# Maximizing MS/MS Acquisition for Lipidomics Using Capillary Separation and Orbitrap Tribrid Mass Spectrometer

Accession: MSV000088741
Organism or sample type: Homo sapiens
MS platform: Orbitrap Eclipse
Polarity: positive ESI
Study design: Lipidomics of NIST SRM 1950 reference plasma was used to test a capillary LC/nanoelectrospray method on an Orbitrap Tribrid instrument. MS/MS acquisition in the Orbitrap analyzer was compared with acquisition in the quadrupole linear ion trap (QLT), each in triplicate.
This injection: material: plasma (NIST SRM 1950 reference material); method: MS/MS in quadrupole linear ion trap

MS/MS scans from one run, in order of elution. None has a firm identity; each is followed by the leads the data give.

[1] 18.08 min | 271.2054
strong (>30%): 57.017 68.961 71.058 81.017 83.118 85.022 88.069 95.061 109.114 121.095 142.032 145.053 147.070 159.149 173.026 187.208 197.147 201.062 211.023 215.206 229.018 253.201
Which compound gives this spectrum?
No annotation.

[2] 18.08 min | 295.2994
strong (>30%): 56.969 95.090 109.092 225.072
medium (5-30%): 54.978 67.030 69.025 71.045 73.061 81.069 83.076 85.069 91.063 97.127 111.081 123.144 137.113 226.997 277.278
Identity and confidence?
Ion formula C20H39O+; adduct and structure open. This scan alone may not settle the call. Much of the strong signal is not assigned to this ion.

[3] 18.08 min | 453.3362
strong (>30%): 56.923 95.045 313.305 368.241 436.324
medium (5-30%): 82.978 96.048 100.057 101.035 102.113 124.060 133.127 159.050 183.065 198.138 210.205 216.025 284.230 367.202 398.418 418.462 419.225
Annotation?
Ion formula probably C30H45O3+. Much of the strong signal is not assigned to this ion.

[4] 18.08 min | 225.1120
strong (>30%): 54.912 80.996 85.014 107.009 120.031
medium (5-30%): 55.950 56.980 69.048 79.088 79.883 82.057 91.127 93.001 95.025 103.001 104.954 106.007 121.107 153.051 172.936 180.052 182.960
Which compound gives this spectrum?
Ion formula C12H17O4+; adduct and structure open. This scan alone may not settle the call. Much of the strong signal is not assigned to this ion.

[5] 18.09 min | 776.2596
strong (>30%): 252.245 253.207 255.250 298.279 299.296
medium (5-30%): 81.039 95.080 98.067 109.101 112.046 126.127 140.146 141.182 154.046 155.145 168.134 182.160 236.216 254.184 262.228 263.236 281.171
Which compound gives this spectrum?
Unassigned.

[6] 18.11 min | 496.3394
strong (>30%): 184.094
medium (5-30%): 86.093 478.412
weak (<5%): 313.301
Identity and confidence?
Ion formula C24H51NO7P+; adduct and structure open. This scan alone may not settle the call.

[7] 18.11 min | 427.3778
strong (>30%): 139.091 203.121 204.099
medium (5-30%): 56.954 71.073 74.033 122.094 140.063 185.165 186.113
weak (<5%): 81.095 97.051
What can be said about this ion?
Ion formula C26H51O4+; adduct and structure open. This scan alone may not settle the call. Much of the strong signal is not assigned to this ion.

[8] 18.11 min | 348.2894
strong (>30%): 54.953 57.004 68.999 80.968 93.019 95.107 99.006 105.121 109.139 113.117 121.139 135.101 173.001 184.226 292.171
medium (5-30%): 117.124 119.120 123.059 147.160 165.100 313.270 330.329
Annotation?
Ion formula probably C22H38NO2+. Much of the strong signal is not assigned to this ion.

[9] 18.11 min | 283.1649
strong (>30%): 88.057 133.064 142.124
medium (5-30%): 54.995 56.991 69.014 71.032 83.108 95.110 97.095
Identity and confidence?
Ion formula probably C14H23N2O4+. This scan alone may not settle the call.

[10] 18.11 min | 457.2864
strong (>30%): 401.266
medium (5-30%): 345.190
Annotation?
Ion formula probably C28H42O3P+. This scan alone may not settle the call. Much of the strong signal is not assigned to this ion.

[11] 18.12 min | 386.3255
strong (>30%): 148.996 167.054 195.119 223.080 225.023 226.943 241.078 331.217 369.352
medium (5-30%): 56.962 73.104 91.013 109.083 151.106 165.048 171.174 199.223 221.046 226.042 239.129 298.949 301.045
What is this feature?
Likely siloxane background ion. This scan alone may not settle the call. Estimated probability 0.93.

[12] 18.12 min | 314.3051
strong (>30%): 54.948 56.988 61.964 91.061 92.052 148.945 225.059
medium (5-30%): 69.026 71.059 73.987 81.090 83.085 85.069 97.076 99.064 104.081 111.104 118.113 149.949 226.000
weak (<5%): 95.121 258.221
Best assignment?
Ion formula probably C19H40NO2+. Much of the strong signal is not assigned to this ion.

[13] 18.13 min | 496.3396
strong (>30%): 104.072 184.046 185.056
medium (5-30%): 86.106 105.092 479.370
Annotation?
Ion formula C24H51NO7P+; adduct and structure open. This scan alone may not settle the call.

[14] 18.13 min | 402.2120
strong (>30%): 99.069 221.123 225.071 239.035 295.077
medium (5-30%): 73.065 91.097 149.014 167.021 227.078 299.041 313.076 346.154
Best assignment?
Likely siloxane background ion. This scan alone may not settle the call. Estimated probability 0.93.

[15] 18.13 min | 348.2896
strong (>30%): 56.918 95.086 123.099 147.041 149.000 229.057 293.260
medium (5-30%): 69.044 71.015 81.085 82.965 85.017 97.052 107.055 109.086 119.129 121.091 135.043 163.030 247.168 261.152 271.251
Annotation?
Ion formula probably C22H38NO2+. Much of the strong signal is not assigned to this ion.

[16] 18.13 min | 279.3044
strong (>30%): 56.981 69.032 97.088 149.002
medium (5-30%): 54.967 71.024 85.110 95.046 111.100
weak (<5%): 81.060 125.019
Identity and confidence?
Ion formula C20H39+; adduct and structure open. This scan alone may not settle the call. Much of the strong signal is not assigned to this ion.

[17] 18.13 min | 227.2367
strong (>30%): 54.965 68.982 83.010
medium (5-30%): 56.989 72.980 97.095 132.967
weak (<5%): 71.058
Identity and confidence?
Ion formula C15H31O+; adduct and structure open. This scan alone may not settle the call. Much of the strong signal is not assigned to this ion.

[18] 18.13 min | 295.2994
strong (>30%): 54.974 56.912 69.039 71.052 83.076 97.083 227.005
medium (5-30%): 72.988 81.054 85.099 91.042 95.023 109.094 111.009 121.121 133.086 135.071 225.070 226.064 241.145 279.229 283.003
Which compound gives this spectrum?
Ion formula C20H39O+; adduct and structure open. This scan alone may not settle the call. Much of the strong signal is not assigned to this ion.

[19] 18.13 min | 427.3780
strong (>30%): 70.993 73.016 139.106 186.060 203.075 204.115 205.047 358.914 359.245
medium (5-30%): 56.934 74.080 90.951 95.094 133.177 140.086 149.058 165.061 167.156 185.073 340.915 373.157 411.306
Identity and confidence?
Ion formula C26H51O4+; adduct and structure open. This scan alone may not settle the call. Much of the strong signal is not assigned to this ion.

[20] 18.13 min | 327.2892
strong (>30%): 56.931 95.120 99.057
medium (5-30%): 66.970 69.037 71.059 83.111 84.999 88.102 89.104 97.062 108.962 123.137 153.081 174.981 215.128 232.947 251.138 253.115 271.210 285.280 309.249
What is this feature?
No confident match or formula.

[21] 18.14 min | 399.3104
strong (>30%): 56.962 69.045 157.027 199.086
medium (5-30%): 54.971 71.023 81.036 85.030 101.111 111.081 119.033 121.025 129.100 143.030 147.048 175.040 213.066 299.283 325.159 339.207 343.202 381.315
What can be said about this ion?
Unassigned.

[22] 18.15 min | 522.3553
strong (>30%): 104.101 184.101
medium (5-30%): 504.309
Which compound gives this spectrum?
Ion formula probably C26H53NO7P+. Estimated probability 0.67.
